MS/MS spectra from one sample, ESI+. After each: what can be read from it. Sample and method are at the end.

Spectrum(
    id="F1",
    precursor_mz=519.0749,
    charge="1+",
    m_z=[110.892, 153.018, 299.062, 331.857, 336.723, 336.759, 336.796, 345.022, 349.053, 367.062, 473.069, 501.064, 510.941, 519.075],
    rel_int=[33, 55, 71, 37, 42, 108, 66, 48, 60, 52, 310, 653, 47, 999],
    ann=["", "C7H5O4+", "C9H15O11+", "", "", "", "", "C14H10NaO9+", "C14H14NaO9+", "C14H16NaO10+", "C20H18NaO12+ (loss of CH2O2)", "C21H18NaO13+ (loss of H2O)", "", "precursor"]
)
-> [M+Na]+ of C21H20O14; a weak lead is O=C(Oc1cc(C(=O)OC2CC(O)(C(=O)O)CC(O)C2O)cc(O)c1O)c1cc(O)c(O)c(O)c1 or something close to it. RT = 2.7 min.
Possible structures for C21H20O14 [M+Na]+ (probability): O=C(Oc1cc(C(=O)OC2CC(O)(C(=O)O)CC(O)C2O)cc(O)c1O)c1cc(O)c(O)c(O)c1, p=0.15 | O=C(Oc1c(O)cc(C(=O)OC2CC(O)(C(=O)O)CC(O)C2O)cc1O)c1cc(O)c(O)c(O)c1, p=0.11 | 3,4-di-O-galloylquinic acid, O=C(OC1CC(O)(C(=O)O)CC(O)C1OC(=O)c1cc(O)c(O)c(O)c1)c1cc(O)c(O)c(O)c1, p=0.05 | O=C(OC1CC(O)(C(=O)O)CC(OC(=O)c2cc(O)c(O)c(O)c2)C1O)c1cc(O)c(O)c(O)c1, p=0.03 | other, p=0.66

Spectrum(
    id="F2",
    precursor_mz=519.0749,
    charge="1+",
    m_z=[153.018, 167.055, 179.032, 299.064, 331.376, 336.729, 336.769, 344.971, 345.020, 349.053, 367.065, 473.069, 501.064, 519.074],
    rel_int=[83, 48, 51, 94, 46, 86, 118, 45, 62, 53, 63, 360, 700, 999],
    ann=["C7H5O4+", "C5H11O6+", "C7H8NaO4+", "", "", "", "", "", "", "C14H14NaO9+", "", "C20H18NaO12+ (loss of CH2O2)", "C21H18NaO13+ (loss of H2O)", "precursor"]
)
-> [M+Na]+ of C21H20O14; a weak lead is O=C(Oc1cc(C(=O)OC2CC(O)(C(=O)O)CC(O)C2O)cc(O)c1O)c1cc(O)c(O)c(O)c1 or something close to it. RT = 2.7 min.
Possible structures for C21H20O14 [M+Na]+ (probability): O=C(Oc1cc(C(=O)OC2CC(O)(C(=O)O)CC(O)C2O)cc(O)c1O)c1cc(O)c(O)c(O)c1, p=0.15 | O=C(Oc1c(O)cc(C(=O)OC2CC(O)(C(=O)O)CC(O)C2O)cc1O)c1cc(O)c(O)c(O)c1, p=0.11 | 3,4-di-O-galloylquinic acid, O=C(OC1CC(O)(C(=O)O)CC(O)C1OC(=O)c1cc(O)c(O)c(O)c1)c1cc(O)c(O)c(O)c1, p=0.05 | O=C(OC1CC(O)(C(=O)O)CC(OC(=O)c2cc(O)c(O)c(O)c2)C1O)c1cc(O)c(O)c(O)c1, p=0.03 | other, p=0.66

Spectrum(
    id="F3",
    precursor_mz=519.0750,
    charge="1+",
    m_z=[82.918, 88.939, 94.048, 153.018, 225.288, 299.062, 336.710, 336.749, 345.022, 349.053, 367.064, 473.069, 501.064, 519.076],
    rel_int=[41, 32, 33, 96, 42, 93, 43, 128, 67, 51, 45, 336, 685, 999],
    ann=["", "", "", "C7H5O4+", "", "C9H15O11+", "", "", "C14H10NaO9+", "C14H14NaO9+", "C14H16NaO10+", "C20H18NaO12+ (loss of CH2O2)", "C21H18NaO13+ (loss of H2O)", "precursor"]
)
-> [M+Na]+ of C21H20O14; a weak lead is O=C(Oc1cc(C(=O)OC2CC(O)(C(=O)O)CC(O)C2O)cc(O)c1O)c1cc(O)c(O)c(O)c1 or something close to it. RT = 2.7 min.
Possible structures for C21H20O14 [M+Na]+ (probability): O=C(Oc1cc(C(=O)OC2CC(O)(C(=O)O)CC(O)C2O)cc(O)c1O)c1cc(O)c(O)c(O)c1, p=0.15 | O=C(Oc1c(O)cc(C(=O)OC2CC(O)(C(=O)O)CC(O)C2O)cc1O)c1cc(O)c(O)c(O)c1, p=0.11 | 3,4-di-O-galloylquinic acid, O=C(OC1CC(O)(C(=O)O)CC(O)C1OC(=O)c1cc(O)c(O)c(O)c1)c1cc(O)c(O)c(O)c1, p=0.05 | O=C(OC1CC(O)(C(=O)O)CC(OC(=O)c2cc(O)c(O)c(O)c2)C1O)c1cc(O)c(O)c(O)c1, p=0.03 | other, p=0.66

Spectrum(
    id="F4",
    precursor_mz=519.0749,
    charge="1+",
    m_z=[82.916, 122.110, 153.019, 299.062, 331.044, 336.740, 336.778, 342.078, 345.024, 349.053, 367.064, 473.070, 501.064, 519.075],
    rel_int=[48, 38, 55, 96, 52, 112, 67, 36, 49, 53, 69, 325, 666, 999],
    ann=["", "", "C7H5O4+", "C9H15O11+", "", "", "", "", "C16H9O9+", "C14H14NaO9+", "C14H16NaO10+", "C20H18NaO12+ (loss of CH2O2)", "C21H18NaO13+ (loss of H2O)", "precursor"]
)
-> [M+Na]+ of C21H20O14; a weak lead is O=C(Oc1cc(C(=O)OC2CC(O)(C(=O)O)CC(O)C2O)cc(O)c1O)c1cc(O)c(O)c(O)c1 or something close to it. RT = 2.8 min.
Possible structures for C21H20O14 [M+Na]+ (probability): O=C(Oc1cc(C(=O)OC2CC(O)(C(=O)O)CC(O)C2O)cc(O)c1O)c1cc(O)c(O)c(O)c1, p=0.15 | O=C(Oc1c(O)cc(C(=O)OC2CC(O)(C(=O)O)CC(O)C2O)cc1O)c1cc(O)c(O)c(O)c1, p=0.11 | 3,4-di-O-galloylquinic acid, O=C(OC1CC(O)(C(=O)O)CC(O)C1OC(=O)c1cc(O)c(O)c(O)c1)c1cc(O)c(O)c(O)c1, p=0.05 | O=C(OC1CC(O)(C(=O)O)CC(OC(=O)c2cc(O)c(O)c(O)c2)C1O)c1cc(O)c(O)c(O)c1, p=0.03 | other, p=0.66

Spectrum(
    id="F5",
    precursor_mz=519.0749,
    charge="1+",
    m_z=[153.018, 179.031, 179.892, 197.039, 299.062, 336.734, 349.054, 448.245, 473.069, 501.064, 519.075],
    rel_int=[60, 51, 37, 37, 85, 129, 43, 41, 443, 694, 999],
    ann=["C7H5O4+", "C7H8NaO4+", "", "", "C9H15O11+", "", "C14H14NaO9+", "", "C20H18NaO12+ (loss of CH2O2)", "C21H18NaO13+ (loss of H2O)", "precursor"]
)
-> [M+Na]+ of C21H20O14; a weak lead is O=C(Oc1cc(C(=O)OC2CC(O)(C(=O)O)CC(O)C2O)cc(O)c1O)c1cc(O)c(O)c(O)c1 or something close to it. RT = 2.8 min.
Possible structures for C21H20O14 [M+Na]+ (probability): O=C(Oc1cc(C(=O)OC2CC(O)(C(=O)O)CC(O)C2O)cc(O)c1O)c1cc(O)c(O)c(O)c1, p=0.16 | O=C(Oc1c(O)cc(C(=O)OC2CC(O)(C(=O)O)CC(O)C2O)cc1O)c1cc(O)c(O)c(O)c1, p=0.11 | 3,4-di-O-galloylquinic acid, O=C(OC1CC(O)(C(=O)O)CC(O)C1OC(=O)c1cc(O)c(O)c(O)c1)c1cc(O)c(O)c(O)c1, p=0.05 | O=C(OC1CC(O)(C(=O)O)CC(OC(=O)c2cc(O)c(O)c(O)c2)C1O)c1cc(O)c(O)c(O)c1, p=0.03 | other, p=0.65

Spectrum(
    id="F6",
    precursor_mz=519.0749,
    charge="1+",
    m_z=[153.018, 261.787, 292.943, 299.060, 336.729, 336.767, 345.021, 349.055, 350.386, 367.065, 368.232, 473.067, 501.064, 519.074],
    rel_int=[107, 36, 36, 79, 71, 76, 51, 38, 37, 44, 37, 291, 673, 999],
    ann=["C7H5O4+", "", "", "", "", "", "C14H10NaO9+", "", "", "", "", "C20H18NaO12+ (loss of CH2O2)", "C21H18NaO13+ (loss of H2O)", "precursor"]
)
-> [M+Na]+ of C21H20O14; a weak lead is O=C(Oc1cc(C(=O)OC2CC(O)(C(=O)O)CC(O)C2O)cc(O)c1O)c1cc(O)c(O)c(O)c1 or something close to it. RT = 2.8 min.
Possible structures for C21H20O14 [M+Na]+ (probability): O=C(Oc1cc(C(=O)OC2CC(O)(C(=O)O)CC(O)C2O)cc(O)c1O)c1cc(O)c(O)c(O)c1, p=0.15 | O=C(Oc1c(O)cc(C(=O)OC2CC(O)(C(=O)O)CC(O)C2O)cc1O)c1cc(O)c(O)c(O)c1, p=0.11 | 3,4-di-O-galloylquinic acid, O=C(OC1CC(O)(C(=O)O)CC(O)C1OC(=O)c1cc(O)c(O)c(O)c1)c1cc(O)c(O)c(O)c1, p=0.05 | O=C(OC1CC(O)(C(=O)O)CC(OC(=O)c2cc(O)c(O)c(O)c2)C1O)c1cc(O)c(O)c(O)c1, p=0.03 | other, p=0.66

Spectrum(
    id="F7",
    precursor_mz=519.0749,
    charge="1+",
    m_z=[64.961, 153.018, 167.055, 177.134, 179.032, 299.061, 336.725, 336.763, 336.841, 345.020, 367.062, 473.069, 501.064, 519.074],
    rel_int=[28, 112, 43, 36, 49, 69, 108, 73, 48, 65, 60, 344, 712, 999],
    ann=["", "C7H5O4+", "C5H11O6+", "", "C7H8NaO4+", "C9H15O11+", "", "", "", "", "C14H16NaO10+", "C20H18NaO12+ (loss of CH2O2)", "C21H18NaO13+ (loss of H2O)", "precursor"]
)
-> [M+Na]+ of C21H20O14; a weak lead is O=C(Oc1cc(C(=O)OC2CC(O)(C(=O)O)CC(O)C2O)cc(O)c1O)c1cc(O)c(O)c(O)c1 or something close to it. RT = 2.8 min.
Possible structures for C21H20O14 [M+Na]+ (probability): O=C(Oc1cc(C(=O)OC2CC(O)(C(=O)O)CC(O)C2O)cc(O)c1O)c1cc(O)c(O)c(O)c1, p=0.16 | O=C(Oc1c(O)cc(C(=O)OC2CC(O)(C(=O)O)CC(O)C2O)cc1O)c1cc(O)c(O)c(O)c1, p=0.11 | 3,4-di-O-galloylquinic acid, O=C(OC1CC(O)(C(=O)O)CC(O)C1OC(=O)c1cc(O)c(O)c(O)c1)c1cc(O)c(O)c(O)c1, p=0.05 | O=C(OC1CC(O)(C(=O)O)CC(OC(=O)c2cc(O)c(O)c(O)c2)C1O)c1cc(O)c(O)c(O)c1, p=0.03 | other, p=0.65

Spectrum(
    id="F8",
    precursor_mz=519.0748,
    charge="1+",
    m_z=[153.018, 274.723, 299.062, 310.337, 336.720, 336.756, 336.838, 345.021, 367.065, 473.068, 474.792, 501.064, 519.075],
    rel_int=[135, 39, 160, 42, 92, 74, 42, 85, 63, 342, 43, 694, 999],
    ann=["C7H5O4+", "", "C9H15O11+", "", "", "", "", "C14H10NaO9+", "", "C20H18NaO12+ (loss of CH2O2)", "", "C21H18NaO13+ (loss of H2O)", "precursor"]
)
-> [M+Na]+ of C21H20O14; a weak lead is O=C(Oc1cc(C(=O)OC2CC(O)(C(=O)O)CC(O)C2O)cc(O)c1O)c1cc(O)c(O)c(O)c1 or something close to it. RT = 2.8 min.
Possible structures for C21H20O14 [M+Na]+ (probability): O=C(Oc1cc(C(=O)OC2CC(O)(C(=O)O)CC(O)C2O)cc(O)c1O)c1cc(O)c(O)c(O)c1, p=0.15 | O=C(Oc1c(O)cc(C(=O)OC2CC(O)(C(=O)O)CC(O)C2O)cc1O)c1cc(O)c(O)c(O)c1, p=0.11 | 3,4-di-O-galloylquinic acid, O=C(OC1CC(O)(C(=O)O)CC(O)C1OC(=O)c1cc(O)c(O)c(O)c1)c1cc(O)c(O)c(O)c1, p=0.05 | O=C(OC1CC(O)(C(=O)O)CC(OC(=O)c2cc(O)c(O)c(O)c2)C1O)c1cc(O)c(O)c(O)c1, p=0.03 | other, p=0.66

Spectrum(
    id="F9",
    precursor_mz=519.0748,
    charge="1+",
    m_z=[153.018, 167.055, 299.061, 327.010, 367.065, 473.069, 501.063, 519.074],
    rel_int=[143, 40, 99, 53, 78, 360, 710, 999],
    ann=["C7H5O4+", "C5H11O6+", "C9H15O11+", "C14H8NaO8+", "", "C20H18NaO12+ (loss of CH2O2)", "C21H18NaO13+ (loss of H2O)", "precursor"]
)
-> [M+Na]+ of C21H20O14; a weak lead is O=C(Oc1cc(C(=O)OC2CC(O)(C(=O)O)CC(O)C2O)cc(O)c1O)c1cc(O)c(O)c(O)c1 or something close to it. RT = 2.8 min.
Possible structures for C21H20O14 [M+Na]+ (probability): O=C(Oc1cc(C(=O)OC2CC(O)(C(=O)O)CC(O)C2O)cc(O)c1O)c1cc(O)c(O)c(O)c1, p=0.16 | O=C(Oc1c(O)cc(C(=O)OC2CC(O)(C(=O)O)CC(O)C2O)cc1O)c1cc(O)c(O)c(O)c1, p=0.11 | 3,4-di-O-galloylquinic acid, O=C(OC1CC(O)(C(=O)O)CC(O)C1OC(=O)c1cc(O)c(O)c(O)c1)c1cc(O)c(O)c(O)c1, p=0.05 | O=C(OC1CC(O)(C(=O)O)CC(OC(=O)c2cc(O)c(O)c(O)c2)C1O)c1cc(O)c(O)c(O)c1, p=0.03 | other, p=0.65

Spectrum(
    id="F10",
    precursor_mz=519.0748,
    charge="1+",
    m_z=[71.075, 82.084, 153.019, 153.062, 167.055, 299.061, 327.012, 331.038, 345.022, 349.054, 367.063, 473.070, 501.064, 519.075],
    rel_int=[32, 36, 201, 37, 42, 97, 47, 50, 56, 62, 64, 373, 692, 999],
    ann=["", "", "C7H5O4+", "", "C5H11O6+", "C9H15O11+", "C14H8NaO8+", "", "C14H10NaO9+", "", "C14H16NaO10+", "C20H18NaO12+ (loss of CH2O2)", "C21H18NaO13+ (loss of H2O)", "precursor"]
)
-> [M+Na]+ of C21H20O14; a weak lead is O=C(Oc1cc(C(=O)OC2CC(O)(C(=O)O)CC(O)C2O)cc(O)c1O)c1cc(O)c(O)c(O)c1 or something close to it. RT = 2.9 min.
Possible structures for C21H20O14 [M+Na]+ (probability): O=C(Oc1cc(C(=O)OC2CC(O)(C(=O)O)CC(O)C2O)cc(O)c1O)c1cc(O)c(O)c(O)c1, p=0.16 | O=C(Oc1c(O)cc(C(=O)OC2CC(O)(C(=O)O)CC(O)C2O)cc1O)c1cc(O)c(O)c(O)c1, p=0.11 | 3,4-di-O-galloylquinic acid, O=C(OC1CC(O)(C(=O)O)CC(O)C1OC(=O)c1cc(O)c(O)c(O)c1)c1cc(O)c(O)c(O)c1, p=0.05 | O=C(OC1CC(O)(C(=O)O)CC(OC(=O)c2cc(O)c(O)c(O)c2)C1O)c1cc(O)c(O)c(O)c1, p=0.03 | other, p=0.65

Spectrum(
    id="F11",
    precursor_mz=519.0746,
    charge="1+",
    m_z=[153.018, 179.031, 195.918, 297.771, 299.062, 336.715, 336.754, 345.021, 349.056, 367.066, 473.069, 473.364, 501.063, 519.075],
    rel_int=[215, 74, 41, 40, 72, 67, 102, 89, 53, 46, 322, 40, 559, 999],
    ann=["C7H5O4+", "C7H8NaO4+", "", "", "C9H15O11+", "", "", "C14H10NaO9+", "C16H13O9+", "C16H15O10+", "C20H18NaO12+ (loss of CH2O2)", "", "C21H18NaO13+ (loss of H2O)", "precursor"]
)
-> [M+Na]+ of C21H20O14; a weak lead is O=C(Oc1cc(C(=O)OC2CC(O)(C(=O)O)CC(O)C2O)cc(O)c1O)c1cc(O)c(O)c(O)c1 or something close to it. RT = 2.9 min.
Possible structures for C21H20O14 [M+Na]+ (probability): O=C(Oc1cc(C(=O)OC2CC(O)(C(=O)O)CC(O)C2O)cc(O)c1O)c1cc(O)c(O)c(O)c1, p=0.16 | O=C(Oc1c(O)cc(C(=O)OC2CC(O)(C(=O)O)CC(O)C2O)cc1O)c1cc(O)c(O)c(O)c1, p=0.11 | 3,4-di-O-galloylquinic acid, O=C(OC1CC(O)(C(=O)O)CC(O)C1OC(=O)c1cc(O)c(O)c(O)c1)c1cc(O)c(O)c(O)c1, p=0.05 | O=C(OC1CC(O)(C(=O)O)CC(OC(=O)c2cc(O)c(O)c(O)c2)C1O)c1cc(O)c(O)c(O)c1, p=0.03 | other, p=0.65

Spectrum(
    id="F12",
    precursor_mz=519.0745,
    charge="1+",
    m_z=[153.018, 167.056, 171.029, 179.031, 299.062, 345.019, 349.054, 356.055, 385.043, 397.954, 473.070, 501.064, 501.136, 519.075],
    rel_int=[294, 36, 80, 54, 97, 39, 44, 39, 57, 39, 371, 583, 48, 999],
    ann=["C7H5O4+", "C5H11O6+", "C7H7O5+", "C7H8NaO4+", "C9H15O11+", "", "C14H14NaO9+", "", "", "", "C20H18NaO12+ (loss of CH2O2)", "C21H18NaO13+ (loss of H2O)", "", "precursor"]
)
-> [M+Na]+ of C21H20O14; a weak lead is O=C(Oc1cc(C(=O)OC2CC(O)(C(=O)O)CC(O)C2O)cc(O)c1O)c1cc(O)c(O)c(O)c1 or something close to it. RT = 2.9 min.
Possible structures for C21H20O14 [M+Na]+ (probability): O=C(Oc1cc(C(=O)OC2CC(O)(C(=O)O)CC(O)C2O)cc(O)c1O)c1cc(O)c(O)c(O)c1, p=0.15 | O=C(Oc1c(O)cc(C(=O)OC2CC(O)(C(=O)O)CC(O)C2O)cc1O)c1cc(O)c(O)c(O)c1, p=0.11 | 3,4-di-O-galloylquinic acid, O=C(OC1CC(O)(C(=O)O)CC(O)C1OC(=O)c1cc(O)c(O)c(O)c1)c1cc(O)c(O)c(O)c1, p=0.05 | O=C(OC1CC(O)(C(=O)O)CC(OC(=O)c2cc(O)c(O)c(O)c2)C1O)c1cc(O)c(O)c(O)c1, p=0.03 | other, p=0.66

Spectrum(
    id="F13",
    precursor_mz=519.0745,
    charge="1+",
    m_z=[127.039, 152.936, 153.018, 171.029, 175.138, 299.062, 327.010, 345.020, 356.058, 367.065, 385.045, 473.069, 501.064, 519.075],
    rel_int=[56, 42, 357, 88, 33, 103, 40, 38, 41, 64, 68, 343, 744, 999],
    ann=["C6H7O3+", "", "C7H5O4+", "C7H7O5+", "", "C9H15O11+", "", "C14H10NaO9+", "", "", "", "C20H18NaO12+ (loss of CH2O2)", "C21H18NaO13+ (loss of H2O)", "precursor"]
)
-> [M+Na]+ of C21H20O14; a weak lead is O=C(Oc1cc(C(=O)OC2CC(O)(C(=O)O)CC(O)C2O)cc(O)c1O)c1cc(O)c(O)c(O)c1 or something close to it. RT = 2.9 min.
Possible structures for C21H20O14 [M+Na]+ (probability): O=C(Oc1cc(C(=O)OC2CC(O)(C(=O)O)CC(O)C2O)cc(O)c1O)c1cc(O)c(O)c(O)c1, p=0.15 | O=C(Oc1c(O)cc(C(=O)OC2CC(O)(C(=O)O)CC(O)C2O)cc1O)c1cc(O)c(O)c(O)c1, p=0.11 | 3,4-di-O-galloylquinic acid, O=C(OC1CC(O)(C(=O)O)CC(O)C1OC(=O)c1cc(O)c(O)c(O)c1)c1cc(O)c(O)c(O)c1, p=0.05 | O=C(OC1CC(O)(C(=O)O)CC(OC(=O)c2cc(O)c(O)c(O)c2)C1O)c1cc(O)c(O)c(O)c1, p=0.03 | other, p=0.66

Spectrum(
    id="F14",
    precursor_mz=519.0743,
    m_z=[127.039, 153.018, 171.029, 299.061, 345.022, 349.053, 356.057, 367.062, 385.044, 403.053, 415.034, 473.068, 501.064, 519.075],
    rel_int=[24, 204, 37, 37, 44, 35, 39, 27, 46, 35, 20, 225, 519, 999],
    ann=["C6H7O3+", "C7H5O4+", "C7H7O5+", "C9H15O11+", "C14H10NaO9+", "C14H14NaO9+", "", "C14H16NaO10+", "", "C15H15O13+", "", "C20H18NaO12+ (loss of CH2O2)", "C21H18NaO13+ (loss of H2O)", "precursor"]
)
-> [M+Na]+ of C21H20O14; a weak lead is O=C(Oc1cc(C(=O)OC2CC(O)(C(=O)O)CC(O)C2O)cc(O)c1O)c1cc(O)c(O)c(O)c1 or something close to it. RT = 2.9 min.
Possible structures for C21H20O14 [M+Na]+ (probability): O=C(Oc1cc(C(=O)OC2CC(O)(C(=O)O)CC(O)C2O)cc(O)c1O)c1cc(O)c(O)c(O)c1, p=0.16 | O=C(Oc1c(O)cc(C(=O)OC2CC(O)(C(=O)O)CC(O)C2O)cc1O)c1cc(O)c(O)c(O)c1, p=0.11 | 3,4-di-O-galloylquinic acid, O=C(OC1CC(O)(C(=O)O)CC(O)C1OC(=O)c1cc(O)c(O)c(O)c1)c1cc(O)c(O)c(O)c1, p=0.05 | O=C(OC1CC(O)(C(=O)O)CC(OC(=O)c2cc(O)c(O)c(O)c2)C1O)c1cc(O)c(O)c(O)c1, p=0.03 | other, p=0.65

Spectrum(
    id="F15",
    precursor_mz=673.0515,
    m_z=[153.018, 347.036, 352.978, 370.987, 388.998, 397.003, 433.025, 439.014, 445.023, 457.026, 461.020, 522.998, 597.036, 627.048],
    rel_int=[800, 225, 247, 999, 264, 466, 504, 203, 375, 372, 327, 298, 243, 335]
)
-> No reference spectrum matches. Tentative formulas, best first: C31H23Cl2O13+ (score 0.10, explains 100%). Neutral losses: CH2O2 to 627.048. RT = 2.9 min

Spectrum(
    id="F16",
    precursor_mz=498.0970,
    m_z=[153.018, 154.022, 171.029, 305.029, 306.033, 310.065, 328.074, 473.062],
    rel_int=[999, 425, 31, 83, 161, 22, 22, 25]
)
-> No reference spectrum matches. Tentative formulas, best first: C19H20N3O13+ (score 0.12, explains 91%). RT = 2.9 min

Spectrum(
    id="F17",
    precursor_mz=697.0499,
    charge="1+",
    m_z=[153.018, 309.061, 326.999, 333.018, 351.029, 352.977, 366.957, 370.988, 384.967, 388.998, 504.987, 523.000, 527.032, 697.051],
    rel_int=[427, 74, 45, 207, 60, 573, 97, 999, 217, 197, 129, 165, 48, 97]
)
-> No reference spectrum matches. Tentative formulas, best first: C27H21O22+ (score 0.29, explains 97%). RT = 3.0 min

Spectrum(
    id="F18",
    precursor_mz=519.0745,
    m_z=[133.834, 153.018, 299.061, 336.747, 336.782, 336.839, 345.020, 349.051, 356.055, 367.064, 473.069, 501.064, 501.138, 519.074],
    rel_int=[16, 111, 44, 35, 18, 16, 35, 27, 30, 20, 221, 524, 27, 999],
    ann=["", "C7H5O4+", "C9H15O11+", "", "", "", "", "", "", "", "C20H18NaO12+ (loss of CH2O2)", "C21H18NaO13+ (loss of H2O)", "", "precursor"]
)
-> [M+Na]+ of C21H20O14; a weak lead is O=C(Oc1cc(C(=O)OC2CC(O)(C(=O)O)CC(O)C2O)cc(O)c1O)c1cc(O)c(O)c(O)c1 or something close to it. RT = 3.0 min.
Possible structures for C21H20O14 [M+Na]+ (probability): O=C(Oc1cc(C(=O)OC2CC(O)(C(=O)O)CC(O)C2O)cc(O)c1O)c1cc(O)c(O)c(O)c1, p=0.16 | O=C(Oc1c(O)cc(C(=O)OC2CC(O)(C(=O)O)CC(O)C2O)cc1O)c1cc(O)c(O)c(O)c1, p=0.11 | 3,4-di-O-galloylquinic acid, O=C(OC1CC(O)(C(=O)O)CC(O)C1OC(=O)c1cc(O)c(O)c(O)c1)c1cc(O)c(O)c(O)c1, p=0.05 | O=C(OC1CC(O)(C(=O)O)CC(OC(=O)c2cc(O)c(O)c(O)c2)C1O)c1cc(O)c(O)c(O)c1, p=0.03 | other, p=0.65

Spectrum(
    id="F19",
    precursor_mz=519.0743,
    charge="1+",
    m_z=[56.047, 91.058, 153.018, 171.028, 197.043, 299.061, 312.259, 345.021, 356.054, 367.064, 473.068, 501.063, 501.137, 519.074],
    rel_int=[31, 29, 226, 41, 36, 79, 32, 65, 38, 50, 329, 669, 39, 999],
    ann=["", "", "C7H5O4+", "C7H7O5+", "C7H10NaO5+", "C9H15O11+", "", "C14H10NaO9+", "", "C14H16NaO10+", "C20H18NaO12+ (loss of CH2O2)", "C21H18NaO13+ (loss of H2O)", "", "precursor"]
)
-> [M+Na]+ of C21H20O14; a weak lead is O=C(Oc1cc(C(=O)OC2CC(O)(C(=O)O)CC(O)C2O)cc(O)c1O)c1cc(O)c(O)c(O)c1 or something close to it. RT = 3.1 min.
Possible structures for C21H20O14 [M+Na]+ (probability): O=C(Oc1cc(C(=O)OC2CC(O)(C(=O)O)CC(O)C2O)cc(O)c1O)c1cc(O)c(O)c(O)c1, p=0.16 | O=C(Oc1c(O)cc(C(=O)OC2CC(O)(C(=O)O)CC(O)C2O)cc1O)c1cc(O)c(O)c(O)c1, p=0.11 | 3,4-di-O-galloylquinic acid, O=C(OC1CC(O)(C(=O)O)CC(O)C1OC(=O)c1cc(O)c(O)c(O)c1)c1cc(O)c(O)c(O)c1, p=0.05 | O=C(OC1CC(O)(C(=O)O)CC(OC(=O)c2cc(O)c(O)c(O)c2)C1O)c1cc(O)c(O)c(O)c1, p=0.03 | other, p=0.65

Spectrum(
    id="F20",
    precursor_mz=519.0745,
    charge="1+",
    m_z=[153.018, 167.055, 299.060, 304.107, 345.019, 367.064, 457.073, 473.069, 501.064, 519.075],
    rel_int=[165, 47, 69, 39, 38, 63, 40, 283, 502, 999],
    ann=["C7H5O4+", "C5H11O6+", "C9H15O11+", "", "", "C14H16NaO10+", "C20H18NaO11+ (loss of CH2O3)", "C20H18NaO12+ (loss of CH2O2)", "C21H18NaO13+ (loss of H2O)", "precursor"]
)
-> [M+Na]+ of C21H20O14; a weak lead is O=C(Oc1cc(C(=O)OC2CC(O)(C(=O)O)CC(O)C2O)cc(O)c1O)c1cc(O)c(O)c(O)c1 or something close to it. RT = 3.1 min.
Possible structures for C21H20O14 [M+Na]+ (probability): O=C(Oc1cc(C(=O)OC2CC(O)(C(=O)O)CC(O)C2O)cc(O)c1O)c1cc(O)c(O)c(O)c1, p=0.16 | O=C(Oc1c(O)cc(C(=O)OC2CC(O)(C(=O)O)CC(O)C2O)cc1O)c1cc(O)c(O)c(O)c1, p=0.11 | 3,4-di-O-galloylquinic acid, O=C(OC1CC(O)(C(=O)O)CC(O)C1OC(=O)c1cc(O)c(O)c(O)c1)c1cc(O)c(O)c(O)c1, p=0.05 | O=C(OC1CC(O)(C(=O)O)CC(OC(=O)c2cc(O)c(O)c(O)c2)C1O)c1cc(O)c(O)c(O)c1, p=0.03 | other, p=0.65

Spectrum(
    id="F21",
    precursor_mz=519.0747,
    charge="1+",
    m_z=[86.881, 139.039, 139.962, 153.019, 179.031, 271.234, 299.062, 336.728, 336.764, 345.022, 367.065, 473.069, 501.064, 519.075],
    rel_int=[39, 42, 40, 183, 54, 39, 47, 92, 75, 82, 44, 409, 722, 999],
    ann=["", "C7H7O3+", "", "C7H5O4+", "C7H8NaO4+", "", "C9H15O11+", "", "", "C14H10NaO9+", "", "C20H18NaO12+ (loss of CH2O2)", "C21H18NaO13+ (loss of H2O)", "precursor"]
)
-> [M+Na]+ of C21H20O14; a weak lead is O=C(Oc1cc(C(=O)OC2CC(O)(C(=O)O)CC(O)C2O)cc(O)c1O)c1cc(O)c(O)c(O)c1 or something close to it. RT = 3.1 min.
Possible structures for C21H20O14 [M+Na]+ (probability): O=C(Oc1cc(C(=O)OC2CC(O)(C(=O)O)CC(O)C2O)cc(O)c1O)c1cc(O)c(O)c(O)c1, p=0.16 | O=C(Oc1c(O)cc(C(=O)OC2CC(O)(C(=O)O)CC(O)C2O)cc1O)c1cc(O)c(O)c(O)c1, p=0.11 | 3,4-di-O-galloylquinic acid, O=C(OC1CC(O)(C(=O)O)CC(O)C1OC(=O)c1cc(O)c(O)c(O)c1)c1cc(O)c(O)c(O)c1, p=0.05 | O=C(OC1CC(O)(C(=O)O)CC(OC(=O)c2cc(O)c(O)c(O)c2)C1O)c1cc(O)c(O)c(O)c1, p=0.03 | other, p=0.65

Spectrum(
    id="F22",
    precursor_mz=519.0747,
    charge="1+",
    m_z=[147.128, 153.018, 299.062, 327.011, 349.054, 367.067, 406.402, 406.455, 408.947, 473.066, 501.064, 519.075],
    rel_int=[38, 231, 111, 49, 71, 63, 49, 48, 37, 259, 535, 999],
    ann=["", "C7H5O4+", "C9H15O11+", "C14H8NaO8+", "C14H14NaO9+", "C16H15O10+", "", "", "", "", "C21H18NaO13+ (loss of H2O)", "precursor"]
)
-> [M+Na]+ of C21H20O14; a weak lead is O=C(Oc1cc(C(=O)OC2CC(O)(C(=O)O)CC(O)C2O)cc(O)c1O)c1cc(O)c(O)c(O)c1 or something close to it. RT = 3.2 min.
Possible structures for C21H20O14 [M+Na]+ (probability): O=C(Oc1cc(C(=O)OC2CC(O)(C(=O)O)CC(O)C2O)cc(O)c1O)c1cc(O)c(O)c(O)c1, p=0.16 | O=C(Oc1c(O)cc(C(=O)OC2CC(O)(C(=O)O)CC(O)C2O)cc1O)c1cc(O)c(O)c(O)c1, p=0.11 | 3,4-di-O-galloylquinic acid, O=C(OC1CC(O)(C(=O)O)CC(O)C1OC(=O)c1cc(O)c(O)c(O)c1)c1cc(O)c(O)c(O)c1, p=0.05 | O=C(OC1CC(O)(C(=O)O)CC(OC(=O)c2cc(O)c(O)c(O)c2)C1O)c1cc(O)c(O)c(O)c1, p=0.03 | other, p=0.65

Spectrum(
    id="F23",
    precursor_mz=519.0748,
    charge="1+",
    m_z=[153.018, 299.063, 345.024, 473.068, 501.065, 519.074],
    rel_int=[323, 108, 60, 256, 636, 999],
    ann=["C7H5O4+", "C9H15O11+", "", "C20H18NaO12+ (loss of CH2O2)", "C21H18NaO13+ (loss of H2O)", "precursor"]
)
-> [M+Na]+ of C21H20O14; a weak lead is O=C(Oc1cc(C(=O)OC2CC(O)(C(=O)O)CC(O)C2O)cc(O)c1O)c1cc(O)c(O)c(O)c1 or something close to it. RT = 3.2 min.
Possible structures for C21H20O14 [M+Na]+ (probability): O=C(Oc1cc(C(=O)OC2CC(O)(C(=O)O)CC(O)C2O)cc(O)c1O)c1cc(O)c(O)c(O)c1, p=0.16 | O=C(Oc1c(O)cc(C(=O)OC2CC(O)(C(=O)O)CC(O)C2O)cc1O)c1cc(O)c(O)c(O)c1, p=0.11 | 3,4-di-O-galloylquinic acid, O=C(OC1CC(O)(C(=O)O)CC(O)C1OC(=O)c1cc(O)c(O)c(O)c1)c1cc(O)c(O)c(O)c1, p=0.05 | O=C(OC1CC(O)(C(=O)O)CC(OC(=O)c2cc(O)c(O)c(O)c2)C1O)c1cc(O)c(O)c(O)c1, p=0.03 | other, p=0.65

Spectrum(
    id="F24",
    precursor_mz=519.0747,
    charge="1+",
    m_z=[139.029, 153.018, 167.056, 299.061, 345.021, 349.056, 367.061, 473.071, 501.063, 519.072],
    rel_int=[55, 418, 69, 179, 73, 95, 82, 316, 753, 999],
    ann=["", "C7H5O4+", "C5H11O6+", "C9H15O11+", "C14H10NaO9+", "C16H13O9+", "", "C20H18NaO12+ (loss of CH2O2)", "C21H18NaO13+ (loss of H2O)", "precursor"]
)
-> [M+Na]+ of C21H20O14; a weak lead is O=C(Oc1cc(C(=O)OC2CC(O)(C(=O)O)CC(O)C2O)cc(O)c1O)c1cc(O)c(O)c(O)c1 or something close to it. RT = 3.2 min.
Possible structures for C21H20O14 [M+Na]+ (probability): O=C(Oc1cc(C(=O)OC2CC(O)(C(=O)O)CC(O)C2O)cc(O)c1O)c1cc(O)c(O)c(O)c1, p=0.16 | O=C(Oc1c(O)cc(C(=O)OC2CC(O)(C(=O)O)CC(O)C2O)cc1O)c1cc(O)c(O)c(O)c1, p=0.11 | 3,4-di-O-galloylquinic acid, O=C(OC1CC(O)(C(=O)O)CC(O)C1OC(=O)c1cc(O)c(O)c(O)c1)c1cc(O)c(O)c(O)c1, p=0.05 | O=C(OC1CC(O)(C(=O)O)CC(OC(=O)c2cc(O)c(O)c(O)c2)C1O)c1cc(O)c(O)c(O)c1, p=0.03 | other, p=0.65

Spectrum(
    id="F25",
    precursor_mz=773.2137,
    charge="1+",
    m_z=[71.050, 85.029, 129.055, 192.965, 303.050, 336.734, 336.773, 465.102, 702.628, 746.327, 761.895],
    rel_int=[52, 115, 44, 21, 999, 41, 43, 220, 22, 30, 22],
    ann=["C4H7O+", "C4H5O2+", "C6H9O3+", "", "C15H11O7+", "", "", "C21H21O12+", "", "", ""]
)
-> C33H41O21+; most likely C33H40O21 as [M+H]+. No structure assigned. RT = 3.3 min.
Possible structures for C33H40O21 [M+H]+ (probability): CC1OC(OC2C(Oc3c(-c4ccc(O)c(O)c4)oc4cc(OC5OC(CO)C(O)C(O)C5O)cc(O)c4c3=O)OC(CO)C(O)C2O)C(O)C(O)C1O, p=0.08 | CC1OC(OCC2OC(Oc3c(-c4ccc(O)cc4)oc4cc(O)c(OC5OC(CO)C(O)C(O)C5O)c(O)c4c3=O)C(O)C(O)C2O)C(O)C(O)C1O, p=0.04 | CC1OC(OCC2OC(Oc3cc(O)c4c(=O)c(OC5OC(CO)C(O)C(O)C5O)c(-c5ccc(O)c(O)c5)oc4c3)C(O)C(O)C2O)C(O)C(O)C1O, p=0.03 | other, p=0.85

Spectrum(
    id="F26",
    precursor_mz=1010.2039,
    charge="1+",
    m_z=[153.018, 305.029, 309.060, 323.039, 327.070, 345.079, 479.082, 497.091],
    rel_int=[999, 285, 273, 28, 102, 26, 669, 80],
    ann=["C7H5O4+", "C14H9O8+", "C14H13O8+", "", "C14H15O9+", "", "C21H19O13+", ""]
)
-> C42H44NO28+; most likely C42H40O28 as [M+NH4]+. No structure assigned. RT = 3.4 min

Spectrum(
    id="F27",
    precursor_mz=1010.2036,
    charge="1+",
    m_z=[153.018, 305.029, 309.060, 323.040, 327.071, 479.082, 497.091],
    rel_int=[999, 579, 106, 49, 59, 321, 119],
    ann=["C7H5O4+", "C14H9O8+", "C14H13O8+", "C14H11O9+", "C14H15O9+", "C21H19O13+", "C21H21O14+"]
)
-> C42H44NO28+; most likely C42H40O28 as [M+NH4]+. No structure assigned. RT = 3.4 min

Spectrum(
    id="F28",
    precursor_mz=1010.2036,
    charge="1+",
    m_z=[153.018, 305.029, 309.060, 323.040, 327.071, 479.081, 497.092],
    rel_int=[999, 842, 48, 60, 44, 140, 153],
    ann=["C7H5O4+", "C14H9O8+", "C14H13O8+", "C14H11O9+", "C14H15O9+", "C21H19O13+", "C21H21O14+"]
)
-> C42H44NO28+; most likely C42H40O28 as [M+NH4]+. No structure assigned. RT = 3.4 min

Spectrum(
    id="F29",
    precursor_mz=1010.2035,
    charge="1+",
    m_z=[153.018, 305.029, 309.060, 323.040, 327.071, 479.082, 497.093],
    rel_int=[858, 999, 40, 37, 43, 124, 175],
    ann=["C7H5O4+", "C14H9O8+", "", "", "C14H15O9+", "C21H19O13+", "C21H21O14+"]
)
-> C42H44NO28+; most likely C42H40O28 as [M+NH4]+. No structure assigned. RT = 3.5 min

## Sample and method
Organism: Hoffmannseggia drepanocarpa
Acquired on: Orbitrap Fusion
Setting: botanical garden, adult live plants
Project: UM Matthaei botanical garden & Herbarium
